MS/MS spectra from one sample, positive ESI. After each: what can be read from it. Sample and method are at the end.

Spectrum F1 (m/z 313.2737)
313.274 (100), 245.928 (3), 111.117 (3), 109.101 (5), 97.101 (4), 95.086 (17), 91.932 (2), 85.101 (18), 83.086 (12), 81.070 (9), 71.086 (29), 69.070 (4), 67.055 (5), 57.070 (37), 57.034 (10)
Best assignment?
Likely the lipid MG 16:0 (C19H38O4, [M+H-H2O]+). It comes off at 7.0 min.
Peaks:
  313.274 = C19H37O3+ (precursor)
  111.117 = C8H15+
  109.101 = C8H13+
  97.101 = C7H13+
  95.086 = C7H11+
  85.101 = C6H13+
  83.086 = C6H11+
  81.070 = C6H9+
  71.086 = C5H11+
  69.070 = C5H9+
  67.055 = C5H7+
  57.070 = C4H9+
  57.034 = C3H5O+

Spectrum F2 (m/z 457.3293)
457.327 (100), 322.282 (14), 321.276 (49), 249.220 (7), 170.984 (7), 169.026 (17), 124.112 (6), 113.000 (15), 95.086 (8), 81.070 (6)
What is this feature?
By mass alone: 124.112 C8H14N+, 95.086 C7H11+, 81.070 C6H9+. No formula scored well. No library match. It comes off at 7.1 min.

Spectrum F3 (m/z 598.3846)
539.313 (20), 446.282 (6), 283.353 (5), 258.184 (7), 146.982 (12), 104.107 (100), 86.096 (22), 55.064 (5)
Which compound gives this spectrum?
Likely the lipid PC O-22:2 (C30H58NO7P, [M+Na]+). It comes off at 7.1 min.
Peaks:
  539.313 = C27H49NaO7P+ loss of C3H9N
  258.184 = C15H25NNaO+
  146.982 = C2H5NaO4P+
  104.107 = C5H14NO+
  86.096 = C5H12N+

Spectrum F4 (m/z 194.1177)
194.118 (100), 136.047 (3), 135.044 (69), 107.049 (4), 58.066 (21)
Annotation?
Tentatively (4-carboxyphenyl)methyl-trimethylazanium, C[N+](C)(C)Cc1ccc(C(=O)O)cc1 (C11H16NO2, [M]+). It comes off at 7.1 min.
Ranked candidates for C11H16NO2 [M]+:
  (4-carboxyphenyl)methyl-trimethylazanium, C[N+](C)(C)Cc1ccc(C(=O)O)cc1, p=0.58
  (3-carboxyphenyl)methyl-trimethylazanium, C[N+](C)(C)Cc1cccc(C(=O)O)c1, p=0.06
  something else, p=0.36
Peaks:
  194.118 = C11H16NO2+ (precursor)
  135.044 = C8H7O2+ loss of C3H9N
  107.049 = C7H7O+ loss of C4H9NO
  58.066 = C3H8N+

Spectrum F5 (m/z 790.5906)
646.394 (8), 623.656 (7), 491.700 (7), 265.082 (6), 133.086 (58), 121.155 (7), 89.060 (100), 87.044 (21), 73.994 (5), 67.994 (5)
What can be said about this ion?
Ion formula probably C39H84NO14+. It comes off at 7.1 min.
Ranked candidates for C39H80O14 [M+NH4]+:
  CCCCCCCCCCCCCOCCOCCOCCOCCOCCOCCOCCOCCOCCOCCOCCOCCOCCO, p=0.47
  something else, p=0.53
Peaks:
  133.086 = C6H13O3+
  89.060 = C4H9O2+
  87.044 = C4H7O2+

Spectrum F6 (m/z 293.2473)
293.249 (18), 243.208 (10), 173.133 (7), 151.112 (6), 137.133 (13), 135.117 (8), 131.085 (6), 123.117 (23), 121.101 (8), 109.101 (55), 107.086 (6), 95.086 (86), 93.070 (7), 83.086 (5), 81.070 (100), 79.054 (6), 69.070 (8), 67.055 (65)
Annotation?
Tentatively the lipid FA 18:3 methyl ester (C19H32O2, [M+H]+). It comes off at 7.1 min.
Peaks:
  293.249 = C19H33O2+ (precursor)
  151.112 = C10H15O+
  137.133 = C10H17+
  135.117 = C10H15+
  131.085 = C10H11+
  123.117 = C9H15+
  121.101 = C9H13+
  109.101 = C8H13+
  107.086 = C8H11+
  95.086 = C7H11+
  93.070 = C7H9+
  83.086 = C6H11+
  81.070 = C6H9+
  79.054 = C6H7+
  69.070 = C5H9+
  67.055 = C5H7+

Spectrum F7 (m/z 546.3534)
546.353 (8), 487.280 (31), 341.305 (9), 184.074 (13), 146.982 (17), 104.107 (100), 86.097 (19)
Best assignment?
Ion C26H54NNaO7P+, likely [M+Na]+ of C26H54NO7P; structure open. Class: Glycerophospholipids. It comes off at 7.1 min.
Peaks:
  546.353 = C26H54NNaO7P+ (precursor)
  487.280 = C23H45NaO7P+ loss of C3H9N
  341.305 = C21H41O3+
  146.982 = C2H5NaO4P+
  104.107 = C5H14NO+
  86.097 = C5H12N+

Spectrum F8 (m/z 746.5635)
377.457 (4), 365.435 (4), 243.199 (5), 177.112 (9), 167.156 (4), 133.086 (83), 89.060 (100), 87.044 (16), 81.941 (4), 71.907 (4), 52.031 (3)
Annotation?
Ion C37H80NO13+, likely [M+NH4]+ of C37H76O13; structure open. It comes off at 7.2 min.
Ranked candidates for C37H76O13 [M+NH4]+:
  CCCCCCCCCCCCCOCCOCCOCCOCCOCCOCCOCCOCCOCCOCCOCCOCCO, p=0.46
  CC(C)CCCCCCCCCCOCCOCCOCCOCCOCCOCCOCCOCCOCCOCCOCCOCCO, p=0.04
  something else, p=0.50
Peaks:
  177.112 = C8H17O4+
  133.086 = C6H13O3+
  89.060 = C4H9O2+
  87.044 = C4H7O2+

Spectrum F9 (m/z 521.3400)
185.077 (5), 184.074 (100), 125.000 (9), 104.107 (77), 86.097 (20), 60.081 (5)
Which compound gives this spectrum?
By mass alone: 104.107 C5H14NO+, 86.097 C5H12N+. No formula scored well. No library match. It comes off at 7.2 min.

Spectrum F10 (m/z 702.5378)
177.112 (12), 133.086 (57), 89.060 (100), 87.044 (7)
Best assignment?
Ion formula probably C35H76NO12+. It comes off at 7.2 min.
Ranked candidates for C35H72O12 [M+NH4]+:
  CCCCCCCCCCCCCOCCOCCOCCOCCOCCOCCOCCOCCOCCOCCOCCO, p=0.41
  something else, p=0.59
Peaks:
  177.112 = C8H17O4+
  133.086 = C6H13O3+
  89.060 = C4H9O2+
  87.044 = C4H7O2+

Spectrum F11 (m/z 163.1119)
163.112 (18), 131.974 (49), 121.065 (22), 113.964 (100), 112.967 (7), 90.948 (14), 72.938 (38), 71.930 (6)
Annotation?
Reads as inorganic or metal-containing ion. It comes off at 7.2 min.

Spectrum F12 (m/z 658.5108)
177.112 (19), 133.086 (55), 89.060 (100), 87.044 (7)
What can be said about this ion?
Ion C33H72NO11+, likely [M+NH4]+ of C33H68O11; structure open. It comes off at 7.2 min.
Ranked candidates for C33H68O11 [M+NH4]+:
  C13-Alcohol-10-ethoxylate, CCCCCCCCCCCCCOCCOCCOCCOCCOCCOCCOCCOCCOCCOCCO, p=0.23
  CCCCCCCCCCCC(C)OCCOCCOCCOCCOCCOCCOCCOCCOCCOCCO, p=0.20
  CC(C)CCCCCCCCCCOCCOCCOCCOCCOCCOCCOCCOCCOCCOCCO, p=0.05
  something else, p=0.52
Peaks:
  177.112 = C8H17O4+
  133.086 = C6H13O3+
  89.060 = C4H9O2+
  87.044 = C4H7O2+

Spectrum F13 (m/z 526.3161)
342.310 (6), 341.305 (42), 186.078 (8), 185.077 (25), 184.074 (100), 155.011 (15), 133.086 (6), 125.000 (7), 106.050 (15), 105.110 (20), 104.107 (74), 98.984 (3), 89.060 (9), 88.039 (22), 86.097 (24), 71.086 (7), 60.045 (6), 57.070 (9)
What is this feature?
Tentatively the lipid LPS 18:0 (C24H48NO9P, [M+H]+). This scan alone may not settle the call. It comes off at 7.2 min.
Peaks:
  341.305 = C21H41O3+
  184.074 = C5H15NO4P+
  155.011 = C3H8O5P+
  133.086 = C6H13O3+
  125.000 = C2H6O4P+
  106.050 = C3H8NO3+
  104.107 = C5H14NO+
  89.060 = C4H9O2+
  88.039 = C3H6NO2+
  86.097 = C5H12N+
  71.086 = C5H11+
  60.045 = C2H6NO+
  57.070 = C4H9+

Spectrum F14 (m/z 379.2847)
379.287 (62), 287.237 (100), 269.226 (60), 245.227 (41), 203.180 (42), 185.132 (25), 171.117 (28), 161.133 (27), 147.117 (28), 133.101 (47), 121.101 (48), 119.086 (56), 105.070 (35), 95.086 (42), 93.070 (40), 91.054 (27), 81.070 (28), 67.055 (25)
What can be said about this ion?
Ion C23H39O4+, likely [M+H]+ of C23H38O4; structure open. Class: Glycerolipids. It comes off at 7.2 min.
Peaks:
  379.287 = C23H39O4+ (precursor)
  287.237 = C20H31O+ loss of C3H8O3
  269.226 = C20H29+
  245.227 = C18H29+
  203.180 = C15H23+
  185.132 = C14H17+
  171.117 = C13H15+
  161.133 = C12H17+
  147.117 = C11H15+
  133.101 = C10H13+
  121.101 = C9H13+
  119.086 = C9H11+
  105.070 = C8H9+
  95.086 = C7H11+
  93.070 = C7H9+
  91.054 = C7H7+
  81.070 = C6H9+
  67.055 = C5H7+

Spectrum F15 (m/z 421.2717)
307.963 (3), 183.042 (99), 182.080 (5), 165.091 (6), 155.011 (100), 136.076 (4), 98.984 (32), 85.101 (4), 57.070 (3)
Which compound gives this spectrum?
Ion formula probably C21H42O6P+. It comes off at 7.2 min.
Peaks:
  183.042 = C5H12O5P+
  165.091 = C10H13O2+
  155.011 = C3H8O5P+
  98.984 = H4O4P+

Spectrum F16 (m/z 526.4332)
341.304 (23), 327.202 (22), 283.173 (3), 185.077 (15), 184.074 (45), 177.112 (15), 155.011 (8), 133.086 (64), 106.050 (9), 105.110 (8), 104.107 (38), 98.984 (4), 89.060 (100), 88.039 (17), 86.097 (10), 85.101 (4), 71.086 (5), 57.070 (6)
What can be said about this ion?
By mass alone: 133.086 C6H13O3+, 106.050 C3H8NO3+, 104.107 C5H14NO+, 89.060 C4H9O2+, 88.039 C3H6NO2+, 86.097 C5H12N+, 71.086 C5H11+, 57.070 C4H9+. No formula scored well. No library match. It comes off at 7.2 min.

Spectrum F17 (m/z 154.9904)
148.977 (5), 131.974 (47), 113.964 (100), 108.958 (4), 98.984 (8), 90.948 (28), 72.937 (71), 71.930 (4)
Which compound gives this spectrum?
Reads as inorganic or metal-containing ion. It comes off at 7.2 min.

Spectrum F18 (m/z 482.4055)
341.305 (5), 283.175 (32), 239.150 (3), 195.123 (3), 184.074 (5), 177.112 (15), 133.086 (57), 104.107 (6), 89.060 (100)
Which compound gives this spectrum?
Ion C25H56NO7+, likely [M+NH4]+ of C25H52O7; structure open. Class: Organooxygen compounds. It comes off at 7.3 min.
Ranked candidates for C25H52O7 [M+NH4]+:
  CCCCCCCCCCCCCOCCOCCOCCOCCOCCOCCO, p=0.27
  CCCCCCCCCCCC(C)OCCOCCOCCOCCOCCOCCO (in silico), p=0.08
  something else, p=0.65
Peaks:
  283.175 = C12H27O7+

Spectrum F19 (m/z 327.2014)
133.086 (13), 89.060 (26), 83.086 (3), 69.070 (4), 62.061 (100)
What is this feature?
Ion formula C14H31O8+; adduct and structure open. Much of the strong signal is not assigned to this ion. It comes off at 7.3 min.

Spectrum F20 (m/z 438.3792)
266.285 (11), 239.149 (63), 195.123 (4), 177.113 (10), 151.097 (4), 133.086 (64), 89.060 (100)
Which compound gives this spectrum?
Ion C23H52NO6+, likely [M+NH4]+ of C23H48O6; structure open. Class: Organooxygen compounds. It comes off at 7.3 min.
Ranked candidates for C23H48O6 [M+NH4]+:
  2-[2-[2-[2-(2-tridecoxyethoxy)ethoxy]ethoxy]ethoxy]ethanol, CCCCCCCCCCCCCOCCOCCOCCOCCOCCO, p=0.13
  CCCCCCCCCCCC(C)OCCOCCOCCOCCOCCO (in silico), p=0.08
  CCCCCCCC(CCCCC)OCCOCCOCCOCCOCCO, p=0.03
  something else, p=0.76
Peaks:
  239.149 = C10H23O6+
  195.123 = C8H19O5+
  151.097 = C6H15O4+

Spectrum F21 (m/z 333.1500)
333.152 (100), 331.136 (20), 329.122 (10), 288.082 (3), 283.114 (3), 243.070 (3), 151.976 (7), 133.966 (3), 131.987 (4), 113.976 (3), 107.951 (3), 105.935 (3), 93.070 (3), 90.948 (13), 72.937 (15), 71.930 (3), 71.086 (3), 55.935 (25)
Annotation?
Likely iron adduct ion: FeC16H27N3O+. It comes off at 7.3 min.

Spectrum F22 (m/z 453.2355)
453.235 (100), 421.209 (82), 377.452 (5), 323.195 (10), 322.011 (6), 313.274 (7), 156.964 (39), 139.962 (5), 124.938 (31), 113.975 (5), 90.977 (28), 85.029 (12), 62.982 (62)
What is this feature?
Precursor loses CH4O to 421.209. By mass alone: 85.029 C4H5O2+. No formula scored well. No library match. It comes off at 7.4 min.

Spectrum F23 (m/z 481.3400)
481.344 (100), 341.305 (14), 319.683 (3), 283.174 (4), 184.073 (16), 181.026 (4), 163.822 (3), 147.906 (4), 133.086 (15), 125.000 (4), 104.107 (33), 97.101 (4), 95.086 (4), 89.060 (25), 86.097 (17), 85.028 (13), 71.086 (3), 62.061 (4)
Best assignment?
By mass alone: 133.086 C6H13O3+, 104.107 C5H14NO+, 97.101 C7H13+, 95.086 C7H11+, 89.060 C4H9O2+, 86.097 C5H12N+, 85.028 C4H5O2+, 71.086 C5H11+, 62.061 C2H8NO+. No formula scored well. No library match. It comes off at 7.4 min.

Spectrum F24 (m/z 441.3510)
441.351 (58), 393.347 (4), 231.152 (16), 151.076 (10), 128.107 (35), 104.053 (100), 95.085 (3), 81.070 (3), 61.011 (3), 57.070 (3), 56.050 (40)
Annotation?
Ion formula probably C25H49N2O2S+. Another ion of the same compound would help confirm this. It comes off at 7.4 min.
Peaks:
  441.351 = C25H49N2O2S+ (precursor)
  231.152 = C11H23N2OS+
  151.076 = C9H11O2+
  128.107 = C7H14NO+
  104.053 = C4H10NS+
  56.050 = C3H6N+

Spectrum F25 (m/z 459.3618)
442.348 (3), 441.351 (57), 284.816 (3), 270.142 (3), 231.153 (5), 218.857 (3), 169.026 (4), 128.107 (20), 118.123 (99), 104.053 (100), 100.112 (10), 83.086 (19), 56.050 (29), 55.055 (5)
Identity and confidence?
Ion C25H51N2O3S+, likely [M+H]+ of C25H50N2O3S; structure open. Class: Carboxylic acids and derivatives. It comes off at 7.4 min.
Ranked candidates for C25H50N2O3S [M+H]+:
  CCCCCCCCCCCCCC(=O)NC(CCSC)C(=O)NC(CO)CC(C)C (in silico), p=0.10
  something else, p=0.90
Peaks:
  441.351 = C25H49N2O2S+ loss of H2O
  231.153 = C11H23N2OS+
  128.107 = C7H14NO+
  118.123 = C6H16NO+
  104.053 = C4H10NS+
  100.112 = C6H14N+
  83.086 = C6H11+
  56.050 = C3H6N+
  55.055 = C4H7+

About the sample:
Sample origin: Mus musculus
MS platform: Q Exactive
Study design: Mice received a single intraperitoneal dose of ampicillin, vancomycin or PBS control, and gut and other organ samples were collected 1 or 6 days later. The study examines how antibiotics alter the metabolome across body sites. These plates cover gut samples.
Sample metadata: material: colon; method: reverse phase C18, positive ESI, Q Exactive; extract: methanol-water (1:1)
Data set: ABX 3D Mouse Plates 1-16
